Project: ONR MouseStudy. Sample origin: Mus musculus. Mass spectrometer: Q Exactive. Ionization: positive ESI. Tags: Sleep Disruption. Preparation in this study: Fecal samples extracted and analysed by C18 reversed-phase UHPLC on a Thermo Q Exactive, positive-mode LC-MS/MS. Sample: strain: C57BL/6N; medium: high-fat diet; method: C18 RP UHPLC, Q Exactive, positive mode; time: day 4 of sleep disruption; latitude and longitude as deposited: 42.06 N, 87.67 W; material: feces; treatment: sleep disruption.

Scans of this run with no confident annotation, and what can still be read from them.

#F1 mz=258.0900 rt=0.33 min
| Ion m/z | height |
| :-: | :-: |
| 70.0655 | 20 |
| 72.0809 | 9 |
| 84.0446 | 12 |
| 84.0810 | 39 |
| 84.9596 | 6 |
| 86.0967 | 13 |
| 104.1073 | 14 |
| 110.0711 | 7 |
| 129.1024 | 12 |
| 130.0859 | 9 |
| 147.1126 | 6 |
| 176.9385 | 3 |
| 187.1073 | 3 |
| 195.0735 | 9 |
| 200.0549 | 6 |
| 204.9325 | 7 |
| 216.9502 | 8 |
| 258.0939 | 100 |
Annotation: Formula candidates: C10H16N3O3S+, score 0.38. Fragments with one fitting formula: 104.1073 C5H14NO+, 86.0967 C5H12N+, 84.0810 C5H10N+, 84.0446 C4H6NO+, 72.0809 C4H10N+, 70.0655 C4H8N+.

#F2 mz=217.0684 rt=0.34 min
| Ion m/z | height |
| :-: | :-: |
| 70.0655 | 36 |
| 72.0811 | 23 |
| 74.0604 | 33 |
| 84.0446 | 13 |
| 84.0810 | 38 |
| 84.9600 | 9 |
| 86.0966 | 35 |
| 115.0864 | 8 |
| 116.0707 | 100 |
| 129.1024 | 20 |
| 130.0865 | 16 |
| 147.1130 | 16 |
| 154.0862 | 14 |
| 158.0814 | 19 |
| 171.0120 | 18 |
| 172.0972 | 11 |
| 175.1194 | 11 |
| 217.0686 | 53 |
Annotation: Fragments with one fitting formula: 84.0446 C4H6NO+, 74.0604 C3H8NO+, 70.0655 C4H8N+.

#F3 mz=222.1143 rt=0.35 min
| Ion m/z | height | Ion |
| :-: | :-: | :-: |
| 58.0657 | 54 | C3H8N+ |
| 70.0656 | 20 | C4H8N+ |
| 72.0811 | 12 | C4H10N+ |
| 84.0810 | 38 | C5H10N+ |
| 84.9600 | 15 |  |
| 86.0966 | 30 | C5H12N+ |
| 91.0541 | 14 | C7H7+ |
| 119.0492 | 51 | C8H7O+ |
| 129.1021 | 17 |  |
| 130.0866 | 16 | C6H12NO2+ loss of C6H4O |
| 135.0443 | 15 | C8H7O2+ loss of C4H9NO |
| 138.0552 | 11 | C7H8NO2+ loss of C5H8O |
| 147.1124 | 15 |  |
| 175.0872 | 12 |  |
| 178.1230 | 57 | C11H16NO+ loss of CO2 |
| 193.0032 | 15 |  |
| 211.0130 | 12 |  |
| 222.1128 | 100 | C12H16NO3+ precursor |
Annotation: Tentative composition C12H16NO3+.

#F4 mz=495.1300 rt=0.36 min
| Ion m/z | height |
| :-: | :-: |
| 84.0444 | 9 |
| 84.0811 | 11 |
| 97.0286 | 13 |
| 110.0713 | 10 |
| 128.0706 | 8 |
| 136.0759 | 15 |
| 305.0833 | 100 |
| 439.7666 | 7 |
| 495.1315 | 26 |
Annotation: Fragments with one fitting formula: 84.0811 C5H10N+, 84.0444 C4H6NO+.

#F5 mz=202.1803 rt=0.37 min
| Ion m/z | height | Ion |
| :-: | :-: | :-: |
| 60.0449 | 6 | C2H6NO+ |
| 62.0605 | 16 | C2H8NO+ |
| 69.0702 | 7 | C5H9+ |
| 70.0655 | 12 | C4H8N+ |
| 72.0810 | 9 | C4H10N+ |
| 84.0809 | 20 | C5H10N+ |
| 86.0966 | 41 | C5H12N+ |
| 100.0758 | 18 | C5H10NO+ |
| 102.0914 | 46 | C5H12NO+ |
| 112.1122 | 38 | C7H14N+ loss of C4H10O2 |
| 116.0707 | 13 | C5H10NO2+ loss of C6H14 |
| 125.0599 | 6 |  |
| 129.1022 | 7 |  |
| 129.1387 | 50 |  |
| 142.0863 | 7 |  |
| 174.9914 | 5 |  |
| 175.1192 | 12 |  |
| 202.1802 | 100 | C11H24NO2+ precursor |
Annotation: Likely formula C11H23NO2 ([M+H]+, ion C11H24NO2+).

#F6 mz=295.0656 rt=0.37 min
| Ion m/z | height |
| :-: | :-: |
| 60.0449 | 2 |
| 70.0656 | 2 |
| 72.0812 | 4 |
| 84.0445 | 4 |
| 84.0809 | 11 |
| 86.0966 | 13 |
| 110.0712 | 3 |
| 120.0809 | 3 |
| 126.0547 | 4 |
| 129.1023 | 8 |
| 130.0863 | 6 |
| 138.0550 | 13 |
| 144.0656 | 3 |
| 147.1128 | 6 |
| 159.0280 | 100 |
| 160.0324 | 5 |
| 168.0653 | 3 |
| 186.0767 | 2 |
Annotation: Fragments with one fitting formula: 86.0966 C5H12N+, 84.0809 C5H10N+.

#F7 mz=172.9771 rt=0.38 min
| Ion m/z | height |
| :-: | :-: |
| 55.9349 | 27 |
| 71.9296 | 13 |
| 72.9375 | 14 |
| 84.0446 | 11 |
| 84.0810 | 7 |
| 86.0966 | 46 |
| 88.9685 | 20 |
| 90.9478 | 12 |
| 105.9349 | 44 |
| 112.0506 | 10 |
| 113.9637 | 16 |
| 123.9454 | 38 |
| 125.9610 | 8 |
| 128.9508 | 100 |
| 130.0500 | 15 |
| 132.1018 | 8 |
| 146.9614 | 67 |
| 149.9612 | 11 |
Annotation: Reads as inorganic or metal-containing ion.

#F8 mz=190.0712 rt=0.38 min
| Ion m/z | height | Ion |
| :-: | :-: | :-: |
| 72.0811 | 16 | C4H10N+ |
| 84.0446 | 28 | C4H6NO+ |
| 84.0809 | 4 | C5H10N+ |
| 86.0967 | 6 |  |
| 101.0235 | 3 |  |
| 102.0551 | 19 | C4H8NO2+ loss of C3H4O3 |
| 105.9349 | 3 |  |
| 118.0863 | 19 | C5H12NO2+ loss of C2O3 |
| 126.0550 | 6 | C6H8NO2+ loss of CH2O2 + H2O |
| 128.9508 | 13 |  |
| 130.0500 | 100 | C5H8NO3+ (piece *CC(NC(C)=O)C(=O)O) |
| 131.0536 | 6 |  |
| 143.1180 | 5 |  |
| 144.0656 | 4 |  |
| 144.1021 | 5 |  |
| 146.9616 | 8 |  |
| 148.0605 | 17 | C5H10NO4+ loss of C2H2O |
| 172.0605 | 5 | C7H10NO4+ loss of H2O |
Annotation: Likely N-acetyl-dl-glutamic acid, CC(=O)NC(CCC(=O)O)C(=O)O (C7H11NO5, [M+H]+). Likely class: Carboxylic acids and derivatives.
Possible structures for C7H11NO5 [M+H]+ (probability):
- N-acetyl-dl-glutamic acid, CC(=O)NC(CCC(=O)O)C(=O)O 85%
- something else 15%

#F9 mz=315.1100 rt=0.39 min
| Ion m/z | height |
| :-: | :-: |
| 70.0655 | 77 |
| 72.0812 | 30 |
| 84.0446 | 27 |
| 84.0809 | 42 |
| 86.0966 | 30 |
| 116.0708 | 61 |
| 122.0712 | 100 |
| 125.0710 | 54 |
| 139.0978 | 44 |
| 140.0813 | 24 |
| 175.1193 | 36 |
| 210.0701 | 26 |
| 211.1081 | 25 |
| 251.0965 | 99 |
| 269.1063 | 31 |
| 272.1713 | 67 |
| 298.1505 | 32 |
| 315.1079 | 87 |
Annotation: Formula candidates: C12H19N4O4S+, score 0.09. Mass differences fit CH2O2 to 269.1063. Fragments with one fitting formula: 140.0813 C6H10N3O+, 116.0708 C5H10NO2+, 86.0966 C5H12N+, 84.0809 C5H10N+, 84.0446 C4H6NO+, 72.0812 C4H10N+, 70.0655 C4H8N+.

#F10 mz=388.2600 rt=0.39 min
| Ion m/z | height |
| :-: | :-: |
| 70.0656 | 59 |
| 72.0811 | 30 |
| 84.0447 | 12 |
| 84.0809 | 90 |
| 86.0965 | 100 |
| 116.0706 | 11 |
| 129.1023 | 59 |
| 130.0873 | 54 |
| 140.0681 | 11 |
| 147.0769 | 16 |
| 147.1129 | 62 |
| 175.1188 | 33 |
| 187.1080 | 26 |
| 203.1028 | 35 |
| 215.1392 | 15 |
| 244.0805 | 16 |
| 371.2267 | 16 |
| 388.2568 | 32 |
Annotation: Formula candidates: C22H34N3O3+, score 0.23. Fragments with one fitting formula: 130.0873 C6H12NO2+, 116.0706 C5H10NO2+, 86.0965 C5H12N+, 84.0809 C5H10N+, 84.0447 C4H6NO+, 72.0811 C4H10N+, 70.0656 C4H8N+.

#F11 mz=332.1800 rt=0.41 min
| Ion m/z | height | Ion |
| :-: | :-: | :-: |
| 60.0449 | 19 | C2H6NO+ |
| 72.0811 | 33 | C4H10N+ |
| 74.0603 | 21 | C3H8NO+ |
| 84.0445 | 19 | C4H6NO+ |
| 84.0809 | 41 | C5H10N+ |
| 86.0967 | 41 | C5H12N+ |
| 100.0757 | 14 | C5H10NO+ |
| 116.0706 | 13 | C5H10NO2+ |
| 125.0710 | 100 | C6H9N2O+ |
| 129.1023 | 22 | C6H13N2O+ |
| 130.0861 | 23 | C6H12NO2+ |
| 147.1127 | 27 | C6H15N2O2+ |
| 151.0866 | 20 | C8H11N2O+ |
| 157.0971 | 17 | C7H13N2O2+ |
| 169.0973 | 17 | C8H13N2O2+ |
| 173.1283 | 25 | C8H17N2O2+ |
| 200.1392 | 19 | C9H18N3O2+ |
| 211.1078 | 82 | C10H15N2O3+ |
Annotation: Tentative composition C14H26N3O6+.

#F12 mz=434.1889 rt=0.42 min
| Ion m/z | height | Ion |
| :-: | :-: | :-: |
| 70.0655 | 6 | C4H8N+ |
| 72.0811 | 15 | C4H10N+ |
| 112.0394 | 4 | C5H6NO2+ |
| 112.1123 | 4 | C7H14N+ |
| 127.0866 | 11 | C6H11N2O+ |
| 169.0973 | 33 | C8H13N2O2+ |
| 183.1129 | 3 | C9H15N2O2+ |
| 201.0693 | 22 |  |
| 235.0570 | 4 |  |
| 240.1706 | 4 | C12H22N3O2+ |
| 257.1967 | 4 | C12H25N4O2+ |
| 272.1420 | 4 | C12H22N3O2S+ |
| 306.1298 | 5 | C12H24N3O2S2+ |
| 323.1569 | 11 | C12H27N4O2S2+ |
| 374.1692 | 3 | C15H28N5O2S2+ loss of C2H4O2 |
| 392.1791 | 5 | C15H30N5O3S2+ loss of C2H2O |
| 416.1785 | 6 | C17H30N5O3S2+ loss of H2O |
| 434.1892 | 100 | C17H32N5O4S2+ precursor |
Annotation: Likely formula C17H31N5O4S2 ([M+H]+, ion C17H32N5O4S2+). Likely class: Carboxylic acids and derivatives.

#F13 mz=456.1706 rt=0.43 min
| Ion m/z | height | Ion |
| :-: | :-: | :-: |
| 58.0656 | 1 | C3H8N+ |
| 84.0448 | 1 | C4H6NO+ |
| 110.0708 | 1 | C5H8N3+ |
| 184.0729 | 2 |  |
| 248.1382 | 1 |  |
| 279.1788 | 12 | C12H24N4NaO2+ |
| 280.1823 | 1 |  |
| 303.1776 | 1 | C14H24N4NaO2+ |
| 311.1517 | 1 |  |
| 313.1674 | 1 |  |
| 345.1393 | 4 |  |
| 360.2027 | 1 |  |
| 372.1991 | 1 |  |
| 390.2113 | 10 | C17H29N5NaO4+ loss of H2S2 |
| 391.2154 | 2 |  |
| 438.1584 | 1 | C17H29N5NaO3S2+ loss of H2O |
| 439.1631 | 1 |  |
| 456.1713 | 100 | C17H31N5NaO4S2+ precursor |
Annotation: Likely formula C17H31N5O4S2 ([M+Na]+, ion C17H31N5NaO4S2+). Another ion of the same compound would help confirm this.

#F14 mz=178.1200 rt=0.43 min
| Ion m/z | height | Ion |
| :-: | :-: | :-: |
| 55.9349 | 3 |  |
| 58.0656 | 21 | C3H8N+ |
| 70.0655 | 15 | C4H8N+ |
| 84.0810 | 8 | C5H10N+ loss of C6H6O |
| 86.0966 | 18 | C5H12N+ loss of C6H4O |
| 91.0543 | 10 | C7H7+ loss of C4H9NO |
| 119.0493 | 47 | C8H7O+ loss of C3H9N |
| 120.0525 | 5 |  |
| 128.9507 | 9 |  |
| 129.1023 | 4 |  |
| 130.0862 | 3 |  |
| 135.9453 | 4 |  |
| 146.9617 | 5 |  |
| 147.1130 | 4 |  |
| 153.9980 | 3 |  |
| 155.9748 | 3 |  |
| 160.0758 | 14 |  |
| 178.1227 | 100 | C11H16NO+ precursor |
Annotation: Likely formula C11H15NO ([M+H]+, ion C11H16NO+).

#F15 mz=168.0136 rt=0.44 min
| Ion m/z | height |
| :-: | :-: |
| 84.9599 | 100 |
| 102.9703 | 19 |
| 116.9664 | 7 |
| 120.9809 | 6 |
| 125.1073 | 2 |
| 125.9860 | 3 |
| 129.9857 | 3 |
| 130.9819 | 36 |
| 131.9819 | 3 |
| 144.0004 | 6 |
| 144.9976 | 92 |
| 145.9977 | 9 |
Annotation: Reads as inorganic or metal-containing ion.

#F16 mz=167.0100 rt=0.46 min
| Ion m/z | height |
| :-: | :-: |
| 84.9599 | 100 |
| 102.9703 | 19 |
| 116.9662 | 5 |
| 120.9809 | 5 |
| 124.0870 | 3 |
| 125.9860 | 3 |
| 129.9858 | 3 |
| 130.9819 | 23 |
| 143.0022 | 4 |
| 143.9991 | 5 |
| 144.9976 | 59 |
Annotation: Reads as inorganic or metal-containing ion.

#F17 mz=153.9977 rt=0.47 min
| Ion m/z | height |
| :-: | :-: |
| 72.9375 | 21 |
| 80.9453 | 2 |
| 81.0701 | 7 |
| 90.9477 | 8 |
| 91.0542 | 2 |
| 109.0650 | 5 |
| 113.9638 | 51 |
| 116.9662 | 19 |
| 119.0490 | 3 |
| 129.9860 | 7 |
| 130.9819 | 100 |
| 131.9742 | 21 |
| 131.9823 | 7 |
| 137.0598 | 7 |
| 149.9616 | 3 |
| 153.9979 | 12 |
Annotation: Reads as inorganic or metal-containing ion.

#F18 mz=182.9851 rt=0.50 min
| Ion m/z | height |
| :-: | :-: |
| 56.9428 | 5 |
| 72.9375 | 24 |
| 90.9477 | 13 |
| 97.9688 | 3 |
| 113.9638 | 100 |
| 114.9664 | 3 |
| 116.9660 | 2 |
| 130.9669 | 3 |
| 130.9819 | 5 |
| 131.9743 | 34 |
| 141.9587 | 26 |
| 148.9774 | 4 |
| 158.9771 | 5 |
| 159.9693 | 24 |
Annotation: Reads as inorganic or metal-containing ion.

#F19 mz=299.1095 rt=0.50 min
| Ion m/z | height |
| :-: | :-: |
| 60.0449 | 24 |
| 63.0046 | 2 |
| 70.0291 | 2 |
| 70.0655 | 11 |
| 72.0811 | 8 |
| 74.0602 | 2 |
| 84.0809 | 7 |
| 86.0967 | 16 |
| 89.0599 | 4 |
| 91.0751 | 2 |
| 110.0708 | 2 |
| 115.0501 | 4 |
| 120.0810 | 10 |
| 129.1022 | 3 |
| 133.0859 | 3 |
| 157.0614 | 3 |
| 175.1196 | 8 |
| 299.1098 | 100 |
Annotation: Formula candidates: C10H15N6O5+, score 0.32. Fragments with one fitting formula: 115.0501 C4H7N2O2+, 110.0708 C5H8N3+, 91.0751 C4H11O2+, 89.0599 C4H9O2+, 86.0967 C5H12N+, 84.0809 C5H10N+, 74.0602 C3H8NO+, 72.0811 C4H10N+, 70.0655 C4H8N+, 70.0291 C3H4NO+, 60.0449 C2H6NO+.

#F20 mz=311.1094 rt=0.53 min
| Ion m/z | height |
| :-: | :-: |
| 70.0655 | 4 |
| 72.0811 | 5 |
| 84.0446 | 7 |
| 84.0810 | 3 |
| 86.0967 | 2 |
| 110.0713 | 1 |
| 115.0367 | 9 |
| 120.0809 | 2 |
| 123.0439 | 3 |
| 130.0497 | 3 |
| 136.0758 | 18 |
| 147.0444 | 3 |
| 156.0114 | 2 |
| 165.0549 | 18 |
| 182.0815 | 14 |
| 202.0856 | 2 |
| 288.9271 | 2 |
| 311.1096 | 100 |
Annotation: Fragments with one fitting formula: 130.0497 C5H8NO3+, 120.0809 C8H10N+, 86.0967 C5H12N+, 84.0810 C5H10N+, 84.0446 C4H6NO+, 72.0811 C4H10N+, 70.0655 C4H8N+.

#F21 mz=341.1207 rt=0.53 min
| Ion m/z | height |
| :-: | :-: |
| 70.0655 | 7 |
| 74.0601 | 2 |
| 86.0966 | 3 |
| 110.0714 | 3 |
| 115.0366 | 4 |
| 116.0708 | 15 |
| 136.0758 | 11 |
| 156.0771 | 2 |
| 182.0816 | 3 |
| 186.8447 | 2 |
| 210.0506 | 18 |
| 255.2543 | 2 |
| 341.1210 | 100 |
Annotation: Fragments with one fitting formula: 116.0708 C5H10NO2+, 86.0966 C5H12N+, 74.0601 C3H8NO+, 70.0655 C4H8N+.

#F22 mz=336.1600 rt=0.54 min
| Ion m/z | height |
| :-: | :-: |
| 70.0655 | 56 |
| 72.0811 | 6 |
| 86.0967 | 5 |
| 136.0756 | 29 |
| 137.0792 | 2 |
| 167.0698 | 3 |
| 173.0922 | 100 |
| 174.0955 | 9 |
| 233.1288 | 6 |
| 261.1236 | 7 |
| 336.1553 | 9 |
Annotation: Fragments with one fitting formula: 72.0811 C4H10N+, 70.0655 C4H8N+.

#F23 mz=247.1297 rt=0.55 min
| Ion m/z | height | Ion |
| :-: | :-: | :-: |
| 70.0656 | 12 | C4H8N+ |
| 72.0811 | 100 | C4H10N+ |
| 84.0447 | 40 | C4H6NO+ |
| 84.0810 | 12 | C5H10N+ |
| 86.0966 | 30 | C5H12N+ |
| 87.0554 | 11 | C3H7N2O+ |
| 118.0863 | 68 | C5H12NO2+ |
| 124.0872 | 30 |  |
| 130.0498 | 20 | C5H8NO3+ |
| 141.1025 | 6 | C7H13N2O+ |
| 143.1180 | 31 | C7H15N2O+ |
| 166.0865 | 14 | C9H12NO2+ loss of CH7NO3 |
| 184.0973 | 25 | C9H14NO3+ loss of CH5NO2 |
| 187.1079 | 10 | C8H15N2O3+ loss of C2H4O2 |
| 212.0916 | 10 | C10H14NO4+ loss of H2O + NH3 |
| 224.9279 | 13 |  |
| 230.1029 | 13 | C10H16NO5+ loss of NH3 |
| 247.1288 | 15 | C10H19N2O5+ precursor |
Annotation: [M+H]+ of C10H18N2O5; best candidate, uncertain: gamma-glutamylvaline, CC(C)C(NC(=O)CCC(N)C(=O)O)C(=O)O. Likely class: Carboxylic acids and derivatives.
Possible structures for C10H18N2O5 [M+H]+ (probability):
- gamma-glutamylvaline, CC(C)C(NC(=O)CCC(N)C(=O)O)C(=O)O 63%
- 2-amino-5-[[(1S)-1-carboxybutyl]amino]-5-oxopentanoic acid, CCCC(NC(=O)CCC(N)C(=O)O)C(=O)O 4%
- something else 33%

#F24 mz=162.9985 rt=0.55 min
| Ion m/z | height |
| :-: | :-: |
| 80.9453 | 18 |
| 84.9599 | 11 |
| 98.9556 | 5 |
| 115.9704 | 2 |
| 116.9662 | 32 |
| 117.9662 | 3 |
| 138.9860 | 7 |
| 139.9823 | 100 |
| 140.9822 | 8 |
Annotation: Reads as inorganic or metal-containing ion.

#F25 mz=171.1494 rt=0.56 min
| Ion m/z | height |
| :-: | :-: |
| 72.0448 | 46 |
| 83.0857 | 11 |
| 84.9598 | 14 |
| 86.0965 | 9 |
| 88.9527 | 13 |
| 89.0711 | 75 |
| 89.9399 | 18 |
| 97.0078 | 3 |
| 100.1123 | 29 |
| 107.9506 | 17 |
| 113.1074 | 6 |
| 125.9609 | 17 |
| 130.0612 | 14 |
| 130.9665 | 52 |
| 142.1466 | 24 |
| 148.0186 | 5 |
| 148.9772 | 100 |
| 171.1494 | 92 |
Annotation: Likely formula C9H18N2O ([M+H]+, ion C9H19N2O+).
